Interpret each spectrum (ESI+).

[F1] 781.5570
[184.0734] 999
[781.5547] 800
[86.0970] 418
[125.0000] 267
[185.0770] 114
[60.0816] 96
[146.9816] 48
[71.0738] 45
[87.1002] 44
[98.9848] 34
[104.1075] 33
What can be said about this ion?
Composition C44H79NO8P+; not identified further. What was isolated is the M+1 isotope of that ion. Confidence 0.95. Observed at 816 s.

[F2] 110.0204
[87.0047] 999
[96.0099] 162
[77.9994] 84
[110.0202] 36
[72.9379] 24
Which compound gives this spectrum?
Probably not a sample metabolite as such: magnesium adduct ion, MgC2H4N3O+. Confidence 0.92. Observed at 815 s.

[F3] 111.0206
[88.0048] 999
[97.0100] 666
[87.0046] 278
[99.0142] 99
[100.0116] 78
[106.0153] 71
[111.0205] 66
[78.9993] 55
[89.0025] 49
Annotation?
Ion formula probably C2H8O3P+. This scan alone may not settle the call. Some main peaks are unassigned, so the spectrum may be mixed. Observed at 815 s.

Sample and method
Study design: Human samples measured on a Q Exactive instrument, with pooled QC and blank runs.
Run type: pooled QC
Method: Q Exactive
Title: data grenoble-08-06-2020-blabla
Repository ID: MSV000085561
